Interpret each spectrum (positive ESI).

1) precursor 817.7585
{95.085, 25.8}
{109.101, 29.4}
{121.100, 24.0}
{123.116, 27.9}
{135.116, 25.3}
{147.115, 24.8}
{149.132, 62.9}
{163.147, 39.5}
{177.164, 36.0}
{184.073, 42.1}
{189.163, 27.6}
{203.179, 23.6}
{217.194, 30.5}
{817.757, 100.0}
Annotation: Small ions: 163.147 C12H19+, 149.132 C11H17+, 135.116 C10H15+, 123.116 C9H15+, 121.100 C9H13+, 109.101 C8H13+, 95.085 C7H11+. Elutes at 652 s.

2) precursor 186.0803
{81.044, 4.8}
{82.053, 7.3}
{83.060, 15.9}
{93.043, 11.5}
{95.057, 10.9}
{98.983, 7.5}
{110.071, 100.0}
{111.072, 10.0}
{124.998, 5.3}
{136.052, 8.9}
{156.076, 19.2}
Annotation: Small ions: 83.060 C4H7N2+. Candidate ion formulas, none certain: C6H12N5S+ (48% of fragment height). Elutes at 14 s.

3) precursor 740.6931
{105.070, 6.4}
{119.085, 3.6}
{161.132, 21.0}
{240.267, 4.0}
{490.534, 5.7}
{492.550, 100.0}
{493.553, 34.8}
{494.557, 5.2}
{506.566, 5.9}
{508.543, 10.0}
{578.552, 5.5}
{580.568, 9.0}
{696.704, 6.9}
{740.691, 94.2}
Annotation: Candidate ion formulas, none certain: C49H90NO3+ (80% of fragment height). Assuming C49H90NO3+: main product ions: 578.552 C37H72NO3+, 508.543 C34H70NO+, 506.566 C35H72N+, 492.550 C34H70N+, 490.534 C34H68N+, 161.132 C12H17+, 105.070 C8H9+. Elutes at 774 s.

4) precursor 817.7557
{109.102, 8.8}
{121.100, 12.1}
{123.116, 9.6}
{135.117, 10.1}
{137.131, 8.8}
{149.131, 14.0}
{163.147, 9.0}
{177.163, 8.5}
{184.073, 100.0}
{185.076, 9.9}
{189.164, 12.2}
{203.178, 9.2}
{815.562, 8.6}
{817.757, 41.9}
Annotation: Small ions: 163.147 C12H19+, 149.131 C11H17+, 137.131 C10H17+, 135.117 C10H15+, 123.116 C9H15+, 121.100 C9H13+. Elutes at 620 s.

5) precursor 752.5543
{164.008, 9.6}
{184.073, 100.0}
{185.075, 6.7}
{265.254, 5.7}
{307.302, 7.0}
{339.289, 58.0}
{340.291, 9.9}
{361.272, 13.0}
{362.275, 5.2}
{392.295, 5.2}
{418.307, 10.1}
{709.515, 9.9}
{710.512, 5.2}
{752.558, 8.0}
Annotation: Ion formula probably C43H79NO7P+. (p = 0.64). Elutes at 558 s.
Peak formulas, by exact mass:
  339.289 = C21H39O3+
  361.272 = C23H37O3+
  392.295 = C27H38NO+
  418.307 = C22H45NO4P+
  709.515 = C41H74O7P+
  710.512 = C40H73NO7P+
  752.558 = C43H79NO7P+ (precursor)

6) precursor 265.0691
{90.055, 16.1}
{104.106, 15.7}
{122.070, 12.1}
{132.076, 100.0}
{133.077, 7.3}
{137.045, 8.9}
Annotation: [M+K]+ of C9H14N4O3; best candidate, uncertain: Carnosine, NCCC(=O)NC(Cc1cnc[nH]1)C(=O)O. This ion alone may not settle the call. (p = 0.52). Elutes at 15 s.
Peak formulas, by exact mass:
  90.055 = C3H8NO2+
  122.070 = C6H8N3+
  132.076 = C4H10N3O2+
  137.045 = C5H5N4O+

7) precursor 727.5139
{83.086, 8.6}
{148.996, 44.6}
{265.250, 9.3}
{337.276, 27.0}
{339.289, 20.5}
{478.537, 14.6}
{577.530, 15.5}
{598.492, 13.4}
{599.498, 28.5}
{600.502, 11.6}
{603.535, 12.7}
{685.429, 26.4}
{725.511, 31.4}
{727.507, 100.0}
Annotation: Small ions: 83.086 C6H11+. Elutes at 658 s.

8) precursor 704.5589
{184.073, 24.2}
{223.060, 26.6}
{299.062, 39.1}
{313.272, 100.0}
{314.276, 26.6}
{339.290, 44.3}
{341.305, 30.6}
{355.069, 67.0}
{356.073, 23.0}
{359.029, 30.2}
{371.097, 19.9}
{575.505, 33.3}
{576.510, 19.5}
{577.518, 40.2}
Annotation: Ion formula probably C39H79NO7P+. Elutes at 601 s.

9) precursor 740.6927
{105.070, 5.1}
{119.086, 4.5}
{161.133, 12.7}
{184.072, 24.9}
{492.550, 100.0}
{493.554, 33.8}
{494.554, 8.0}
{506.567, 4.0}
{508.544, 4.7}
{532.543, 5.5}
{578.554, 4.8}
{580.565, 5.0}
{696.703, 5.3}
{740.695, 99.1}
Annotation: Candidate ion formulas, none certain: C49H90NO3+ (57% of fragment height). Assuming C49H90NO3+: main product ions: 696.703 C48H90NO+, 580.565 C37H74NO3+, 532.543 C36H70NO+, 508.544 C34H70NO+, 492.550 C34H70N+, 105.070 C8H9+. Elutes at 692 s.

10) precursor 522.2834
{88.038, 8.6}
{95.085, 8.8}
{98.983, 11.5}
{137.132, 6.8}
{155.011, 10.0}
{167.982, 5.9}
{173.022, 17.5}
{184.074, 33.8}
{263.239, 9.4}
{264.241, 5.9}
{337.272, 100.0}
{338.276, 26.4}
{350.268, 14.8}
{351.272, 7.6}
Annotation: Probably LPS 18:2, C24H44NO9P, as [M+H]+. (p = 0.71). Elutes at 401 s.
Peak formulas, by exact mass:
  88.038 = C3H6NO2+
  95.085 = C7H11+
  137.132 = C10H17+
  337.272 = C21H37O3+
  350.268 = C21H36NO3+
  351.272 = C18H39O6+

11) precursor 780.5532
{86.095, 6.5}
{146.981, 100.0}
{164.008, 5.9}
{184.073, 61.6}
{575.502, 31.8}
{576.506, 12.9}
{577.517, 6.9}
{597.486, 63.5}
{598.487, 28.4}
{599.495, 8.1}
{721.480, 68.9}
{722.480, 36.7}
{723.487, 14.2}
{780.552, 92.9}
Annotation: Likely formula C42H80NO8P ([M+Na]+, ion C42H80NNaO8P+). (p = 0.74). Elutes at 515 s.
Peak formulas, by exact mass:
  86.095 = C5H12N+
  146.981 = C2H5NaO4P+
  164.008 = C2H8NNaO4P+
  575.502 = C37H67O4+
  722.480 = C39H72NaO8P+•
  780.552 = C42H80NNaO8P+ (precursor)

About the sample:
Source given for the study: food metagenome
Instrument: maXis
Study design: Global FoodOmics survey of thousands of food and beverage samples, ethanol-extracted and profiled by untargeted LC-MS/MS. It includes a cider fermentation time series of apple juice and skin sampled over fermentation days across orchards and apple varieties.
Run details: material: food; extract: ethanol-water; method: C18 reverse phase, positive ESI, maXis Impact HD
Dataset: GFOP - Food - Plate1-26;28
